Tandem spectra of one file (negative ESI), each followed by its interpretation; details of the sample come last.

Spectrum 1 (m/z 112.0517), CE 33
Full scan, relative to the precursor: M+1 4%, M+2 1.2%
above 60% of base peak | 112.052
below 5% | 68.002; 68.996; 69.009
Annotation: Likely Creatinine, CN1CC(=O)NC1=N (C4H7N3O, [M-H]-). (p = 0.87). Observed at 3.7 min.
Chance of each structure for C4H7N3O [M-H]-: Creatinine, CN1CC(=O)NC1=N: 87% | something else: 13%
Peak assignments: m/z 112.052 C4H6N3O- (precursor) | m/z 69.009 C2HN2O- (C2H5N lost) | m/z 68.002 C2N2O-•

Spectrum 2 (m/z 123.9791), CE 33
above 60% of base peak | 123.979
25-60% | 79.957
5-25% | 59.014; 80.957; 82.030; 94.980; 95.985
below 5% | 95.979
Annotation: Likely formula C2H4O4S ([M-H]-, ion C2H3O4S-). What was isolated is the M+1 isotope of that ion. (p = 0.92) The spectrum may be mixed. Observed at 3.7 min.

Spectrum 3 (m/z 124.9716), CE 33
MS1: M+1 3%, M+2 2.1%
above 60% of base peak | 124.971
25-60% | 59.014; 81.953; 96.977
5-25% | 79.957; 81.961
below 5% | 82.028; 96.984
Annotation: Reads as inorganic or metal-containing ion. (p = 0.80). Observed at 3.8 min.

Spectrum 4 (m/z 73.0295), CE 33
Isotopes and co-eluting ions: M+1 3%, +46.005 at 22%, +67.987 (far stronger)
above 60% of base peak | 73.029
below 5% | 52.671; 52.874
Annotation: Ion formula C3H5O2-; adduct and structure open. May be an in-source fragment. Observed at 3.8 min.

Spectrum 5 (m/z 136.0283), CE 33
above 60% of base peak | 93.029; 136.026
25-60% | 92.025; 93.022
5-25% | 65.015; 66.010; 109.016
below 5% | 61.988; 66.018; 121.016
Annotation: Mass differences fit HNCO to 93.022. By mass alone: 92.025 C4H2N3-. The spectrum may be mixed. Observed at 3.8 min.

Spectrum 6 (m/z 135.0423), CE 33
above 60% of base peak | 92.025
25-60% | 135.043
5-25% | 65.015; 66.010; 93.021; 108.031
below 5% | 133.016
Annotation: Likely formula C4H4N6 ([M-H]-, ion C4H3N6-). The spectrum may be mixed. Observed at 3.8 min.

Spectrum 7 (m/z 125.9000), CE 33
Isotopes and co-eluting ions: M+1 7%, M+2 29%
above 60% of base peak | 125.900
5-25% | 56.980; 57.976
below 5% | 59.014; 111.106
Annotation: Reads as inorganic or metal-containing ion. (p = 0.65). Observed at 3.9 min.

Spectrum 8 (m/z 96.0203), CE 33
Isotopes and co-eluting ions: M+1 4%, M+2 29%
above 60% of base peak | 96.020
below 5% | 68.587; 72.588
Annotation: Ion formula C3H2N3O-; adduct and structure open. This ion alone may not settle the call. Observed at 4.2 min.

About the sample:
Mass spectrometer: Thermo Orbitrap Exploris 120
Preparation in this study: 25 mg colon homogenized in cold 80% methanol, dried, reconstituted; HILIC (BEH Amide) LC on Orbitrap Exploris 120, negative ESI, m/z 70-1050; pooled QC injected every 10 runs.
Run type: pooled QC
Sample metadata: material: Colon; chromatography: HILIC; ACQUITY UPLC BEH Amide (150 x 2.1 mm, 1.7 μm)
Project: The colon tissues from TIGARf/f mice,DSS-induced TIGARf/f mice,TIGARf/fVil1-Cre mice and DSS-induced TIGARf/fVil1-Cre mice
